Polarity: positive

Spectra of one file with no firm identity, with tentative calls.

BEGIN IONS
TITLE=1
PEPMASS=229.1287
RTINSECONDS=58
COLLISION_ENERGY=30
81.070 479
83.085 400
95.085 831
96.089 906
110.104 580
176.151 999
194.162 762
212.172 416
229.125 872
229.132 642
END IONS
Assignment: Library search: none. No confident formula.

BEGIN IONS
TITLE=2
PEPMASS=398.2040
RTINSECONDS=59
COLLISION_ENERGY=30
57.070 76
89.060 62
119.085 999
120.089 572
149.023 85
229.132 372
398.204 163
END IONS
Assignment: The ion is C24H29O5+. The selected precursor is its M+1 isotope peak.

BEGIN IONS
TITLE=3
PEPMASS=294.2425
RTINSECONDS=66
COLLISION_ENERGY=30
67.054 194 C5H7+
81.070 181 C6H9+
93.070 215 C7H9+
107.085 176 C8H11+
151.112 187 C10H15O+
170.118 497 C9H16NO2+
229.126 202
229.130 288
277.216 782 C18H29O2+ (NH3 lost)
294.243 999 C18H32NO2+ (precursor)
END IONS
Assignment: Tentatively the lipid FA 18:3;O amide (C18H31NO2, [M+H]+).

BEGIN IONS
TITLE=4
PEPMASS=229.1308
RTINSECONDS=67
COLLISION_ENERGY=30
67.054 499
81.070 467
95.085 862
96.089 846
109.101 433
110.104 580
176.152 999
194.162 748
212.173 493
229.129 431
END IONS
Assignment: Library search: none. No confident formula. Low-mass fragments fit 109.101 C8H13+, 95.085 C7H11+, 81.070 C6H9+, 67.054 C5H7+.

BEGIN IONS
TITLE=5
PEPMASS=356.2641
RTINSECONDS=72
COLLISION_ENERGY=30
57.070 109 C4H9+
59.049 159 C3H7O+
73.065 113 C4H9O+
89.060 636 C4H9O2+
133.086 207 C6H13O3+
229.126 109
229.130 150
229.134 110
339.238 999 C16H35O7+ (NH3 lost)
356.264 216 C16H38NO7+ (precursor)
END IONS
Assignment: Tentative composition C16H38NO7+. This spectrum alone may not be enough to confirm it.

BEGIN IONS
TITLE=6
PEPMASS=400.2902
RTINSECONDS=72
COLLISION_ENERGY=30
57.070 136 C4H9+
59.049 308 C3H7O+
73.065 254 C4H9O+
87.044 151 C4H7O2+
89.060 741 C4H9O2+
133.086 226 C6H13O3+
229.123 322
229.139 239
383.264 999 C18H39O8+ (NH3 lost)
400.290 630 C18H42NO8+ (precursor)
END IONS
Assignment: Ion C18H42NO8+, likely [M+NH4]+ of C18H38O8; structure open. Likely class: Organooxygen compounds. A better scan would help confirm this.

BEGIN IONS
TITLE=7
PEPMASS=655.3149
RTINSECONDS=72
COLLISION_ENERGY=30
83.049 138 C5H7O+
175.015 80 C6H8O4P+
181.026 129 C5H10O5P+
227.047 53 C10H12O4P+
229.137 43
313.120 138 C15H22O5P+
369.182 100 C19H30O5P+
543.190 229 C25H37O9P2+
599.253 143 C29H45O9P2+ (C4H8 lost)
655.315 999 C33H53O9P2+ (precursor)
END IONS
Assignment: Tentative composition C33H53O9P2+.
Possible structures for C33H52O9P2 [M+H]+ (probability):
  0.13 CC(C)(C)c1ccc(OP(=O)(O)OCC2(CO)COP(=O)(Oc3ccc(C(C)(C)C)cc3C(C)(C)C)OC2)c(C(C)(C)C)c1 (in silico)
  0.87 something else

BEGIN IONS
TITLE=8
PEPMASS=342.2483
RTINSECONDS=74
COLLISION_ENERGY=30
59.049 474 C3H7O+
73.065 447 C4H9O+
89.060 537 C4H9O2+
103.075 152 C5H11O2+
117.091 318 C6H13O2+
133.086 245 C6H13O3+
229.124 299
229.132 246
325.222 999 C15H33O7+ (NH3 lost)
342.249 359 C15H36NO7+ (precursor)
END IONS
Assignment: Tentative composition C15H36NO7+.
Possible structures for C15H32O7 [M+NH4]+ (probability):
  0.11 CCOCCOCCOCCOCCOCCOCCOC
  0.89 something else

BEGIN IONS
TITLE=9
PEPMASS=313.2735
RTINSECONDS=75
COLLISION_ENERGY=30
57.033 110 C3H5O+
57.070 326 C4H9+
71.086 188 C5H11+
85.101 107 C6H13+
95.085 101 C7H11+
229.132 192
229.135 137
229.138 97
268.264 239
313.274 999 C19H37O3+ (precursor)
END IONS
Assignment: Tentatively the lipid MG 16:0 (C19H38O4, [M+H-H2O]+).

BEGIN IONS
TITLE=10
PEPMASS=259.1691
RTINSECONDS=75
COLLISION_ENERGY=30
57.070 218 C4H9+
188.083 106 C12H12O2+•
203.106 226 C13H15O2+ (C4H8 lost)
229.120 83
229.137 185
259.169 999 C17H23O2+ (precursor)
END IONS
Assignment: Ion C17H23O2+, likely [M+H]+ of C17H22O2; structure open.

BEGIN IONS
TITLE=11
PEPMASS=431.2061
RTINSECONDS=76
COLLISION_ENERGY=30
57.033 159 C3H5O+
107.085 157 C8H11+
119.085 999 C9H11+
133.065 307 C9H9O+
135.080 322 C9H11O+
229.126 306
319.110 221
339.289 392
375.172 297
413.326 678
END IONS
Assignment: Tentative composition C24H31O7+.

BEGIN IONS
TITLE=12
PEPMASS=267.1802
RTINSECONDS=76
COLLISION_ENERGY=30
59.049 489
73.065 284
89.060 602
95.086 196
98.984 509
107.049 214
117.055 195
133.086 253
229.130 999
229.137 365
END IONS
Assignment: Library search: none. No confident formula. Low-mass fragments fit 133.086 C6H13O3+, 89.060 C4H9O2+, 73.065 C4H9O+, 59.049 C3H7O+.

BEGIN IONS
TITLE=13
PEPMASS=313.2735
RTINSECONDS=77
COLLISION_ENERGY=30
57.033 68 C3H5O+
57.070 272 C4H9+
71.086 118 C5H11+
81.070 70 C6H9+
85.101 79 C6H13+
95.085 67 C7H11+
144.044 94
229.137 143
268.263 208
313.274 999 C19H37O3+ (precursor)
END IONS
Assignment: Tentatively the lipid MG 16:0 (C19H38O4, [M+H-H2O]+).

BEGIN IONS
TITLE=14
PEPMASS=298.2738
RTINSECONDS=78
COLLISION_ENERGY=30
57.070 214 C4H9+
69.070 241 C5H9+
81.070 286 C6H9+
83.086 254 C6H11+
95.085 210 C7H11+
134.068 245
229.121 333
229.137 514
281.196 261
298.274 999 C18H36NO2+ (precursor)
END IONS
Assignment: Ion C18H36NO2+, likely [M+NH4]+ of C18H32O2; structure open.

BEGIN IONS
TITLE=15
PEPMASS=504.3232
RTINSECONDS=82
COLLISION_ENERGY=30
57.070 120 C4H9+
229.124 294
229.147 149
263.047 246 C13H12O4P+
319.110 191
375.172 646 C21H28O4P+
431.234 287 C25H36O4P+ (C4H11N lost)
487.297 999 C29H44O4P+ (NH3 lost)
504.328 200 C29H47NO4P+ (precursor)
END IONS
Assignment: Tentatively CC(C)(C)c1cc2c(c(C(C)(C)C)c1)OP(=O)(O)Oc1c(cc(C(C)(C)C)cc1C(C)(C)C)C2 (C29H43O4P, [M+NH4]+).
Possible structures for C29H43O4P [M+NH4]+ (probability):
  0.60 CC(C)(C)c1cc2c(c(C(C)(C)C)c1)OP(=O)(O)Oc1c(cc(C(C)(C)C)cc1C(C)(C)C)C2
  0.40 something else

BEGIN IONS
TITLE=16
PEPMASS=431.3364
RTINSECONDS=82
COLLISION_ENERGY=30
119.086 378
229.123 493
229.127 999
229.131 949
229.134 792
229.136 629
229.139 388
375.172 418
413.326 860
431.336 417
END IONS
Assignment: Tentative composition C24H47O6+. A better scan would help confirm this. Some main peaks are unassigned, so the spectrum may be mixed.

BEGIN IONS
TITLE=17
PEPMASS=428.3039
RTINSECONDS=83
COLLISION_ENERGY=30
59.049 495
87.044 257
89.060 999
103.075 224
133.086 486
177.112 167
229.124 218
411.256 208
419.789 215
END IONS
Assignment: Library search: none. No confident formula. Low-mass fragments fit 133.086 C6H13O3+, 103.075 C5H11O2+, 89.060 C4H9O2+, 87.044 C4H7O2+, 59.049 C3H7O+.

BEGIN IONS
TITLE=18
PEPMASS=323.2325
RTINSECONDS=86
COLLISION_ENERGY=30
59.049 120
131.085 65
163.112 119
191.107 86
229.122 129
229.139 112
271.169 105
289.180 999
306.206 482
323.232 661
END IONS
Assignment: Tentative composition C18H31N2O3+.

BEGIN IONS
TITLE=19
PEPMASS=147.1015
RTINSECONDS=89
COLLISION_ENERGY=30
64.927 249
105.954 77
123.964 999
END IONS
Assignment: Ion C7H15O3+, likely [M+H]+ of C7H14O3; structure open. Some main peaks are unassigned, so the spectrum may be mixed.

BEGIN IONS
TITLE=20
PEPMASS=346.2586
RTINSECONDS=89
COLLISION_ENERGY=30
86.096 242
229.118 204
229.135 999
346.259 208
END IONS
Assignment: The ion is C18H36NO5+. A better scan would help confirm this. Some main peaks are unassigned, so the spectrum may be mixed.

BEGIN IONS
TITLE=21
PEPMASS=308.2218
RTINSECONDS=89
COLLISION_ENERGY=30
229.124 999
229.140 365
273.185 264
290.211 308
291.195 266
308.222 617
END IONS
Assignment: The ion is C18H30NO3+.

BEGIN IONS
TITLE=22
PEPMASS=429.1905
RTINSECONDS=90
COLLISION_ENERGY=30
89.060 47
105.070 58 C8H9+
119.086 72 C9H11+
133.065 999 C9H9O+
210.185 51
229.124 116
265.122 61 C18H17O2+
279.122 119 C15H19O5+
411.180 56 C24H27O6+ (H2O lost)
429.191 251 C24H29O7+ (precursor)
END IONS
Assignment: Tentative composition C24H29O7+.

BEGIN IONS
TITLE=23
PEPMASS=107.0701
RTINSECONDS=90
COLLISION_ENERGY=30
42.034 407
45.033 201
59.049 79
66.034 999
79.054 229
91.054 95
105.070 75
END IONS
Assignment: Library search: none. No confident formula. Low-mass fragments fit 59.049 C3H7O+, 45.033 C2H5O+, 42.034 C2H4N+.

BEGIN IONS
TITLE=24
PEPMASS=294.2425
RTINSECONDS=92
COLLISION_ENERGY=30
67.054 241 C5H7+
81.070 245 C6H9+
93.070 189 C7H9+
170.118 278 C9H16NO2+
229.130 898
259.206 213 C18H27O+ (H2O + NH3 lost)
277.216 752 C18H29O2+ (NH3 lost)
294.242 999 C18H32NO2+ (precursor)
END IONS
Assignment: The ion is C18H32NO2+.

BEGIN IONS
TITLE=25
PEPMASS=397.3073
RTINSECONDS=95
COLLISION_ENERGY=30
154.123 297 C9H16NO+
171.149 229 C9H19N2O+
210.185 999 C13H24NO+
229.121 313
229.125 343
229.138 386
317.248 260 C21H33O2+ (CH8N2O2 lost)
351.300 289 C21H39N2O2+ (CH2O2 lost)
379.295 581 C22H39N2O3+ (H2O lost)
397.306 985 C22H41N2O4+ (precursor)
END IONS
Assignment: Tentative composition C22H41N2O4+.

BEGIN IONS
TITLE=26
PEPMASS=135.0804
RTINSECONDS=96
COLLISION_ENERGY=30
91.054 88 C7H7+ (C2H4O lost)
105.070 97 C8H9+ (CH2O lost)
107.085 999 C8H11+ (CO lost)
109.065 51 C7H9O+ (C2H2 lost)
135.080 628 C9H11O+ (precursor)
END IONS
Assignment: Ion C9H11O+, likely [M+H]+ of C9H10O; structure open. Likely class: Benzene and substituted derivatives.
Possible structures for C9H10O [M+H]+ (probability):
  0.15 3,4-Dimethylbenzaldehyde, Cc1ccc(C=O)cc1C
  0.07 2,4-Dimethylbenzaldehyde, Cc1ccc(C=O)c(C)c1
  0.04 3,5-Dimethylbenzaldehyde, Cc1cc(C)cc(C=O)c1
  0.74 something else

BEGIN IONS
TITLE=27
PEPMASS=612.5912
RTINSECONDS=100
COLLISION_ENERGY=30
71.085 70 C5H11+
89.060 170
91.057 83
133.086 73
229.130 341
283.263 271 C18H35O2+
311.294 798 C20H39O2+
357.068 94
595.477 142
612.592 999 C38H78NO4+ (precursor)
END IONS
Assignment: Tentative composition C38H78NO4+.
Possible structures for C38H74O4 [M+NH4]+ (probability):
  0.20 Glycol distearate, CCCCCCCCCCCCCCCCCC(=O)OCCOC(=O)CCCCCCCCCCCCCCCCC
  0.80 something else

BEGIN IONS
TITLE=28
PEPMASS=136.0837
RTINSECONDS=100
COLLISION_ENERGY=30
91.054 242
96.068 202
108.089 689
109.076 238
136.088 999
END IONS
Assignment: The ion is C9H11O+. The selected precursor is its M+1 isotope peak.

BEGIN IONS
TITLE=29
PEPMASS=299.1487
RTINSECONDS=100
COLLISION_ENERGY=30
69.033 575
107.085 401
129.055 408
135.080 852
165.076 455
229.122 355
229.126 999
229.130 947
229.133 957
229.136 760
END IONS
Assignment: Tentative composition C15H23O6+. This spectrum alone may not be enough to confirm it.

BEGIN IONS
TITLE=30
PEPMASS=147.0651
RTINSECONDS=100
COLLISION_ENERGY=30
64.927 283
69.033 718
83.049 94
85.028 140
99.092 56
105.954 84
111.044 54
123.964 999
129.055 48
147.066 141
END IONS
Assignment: The ion is C6H11O4+.

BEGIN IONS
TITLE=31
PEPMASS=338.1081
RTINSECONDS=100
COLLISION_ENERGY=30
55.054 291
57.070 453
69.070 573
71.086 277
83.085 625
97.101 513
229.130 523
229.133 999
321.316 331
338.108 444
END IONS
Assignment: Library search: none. No confident formula. Low-mass fragments fit 97.101 C7H13+, 83.085 C6H11+, 71.086 C5H11+, 69.070 C5H9+, 57.070 C4H9+, 55.054 C4H7+.

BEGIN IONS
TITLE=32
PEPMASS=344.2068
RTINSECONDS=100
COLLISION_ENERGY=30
89.060 644 C4H9O2+
106.050 301
106.086 320
133.086 332 C6H13O3+
135.081 415 C9H11O+
229.120 449
229.130 642
229.136 922
299.149 327 C15H23O6+ (C2H7N lost)
327.201 999
END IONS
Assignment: Tentative composition C17H30NO6+. This spectrum alone may not be enough to confirm it.

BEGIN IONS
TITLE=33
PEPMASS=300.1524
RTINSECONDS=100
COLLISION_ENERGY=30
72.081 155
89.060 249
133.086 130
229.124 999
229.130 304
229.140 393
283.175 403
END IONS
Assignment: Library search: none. No confident formula. Low-mass fragments fit 133.086 C6H13O3+, 89.060 C4H9O2+, 72.081 C4H10N+.

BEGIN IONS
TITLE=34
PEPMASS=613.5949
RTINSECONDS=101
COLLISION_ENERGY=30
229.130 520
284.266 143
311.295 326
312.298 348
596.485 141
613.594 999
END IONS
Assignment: Tentative composition C38H78NO4+. The selected precursor is its M+1 isotope peak.
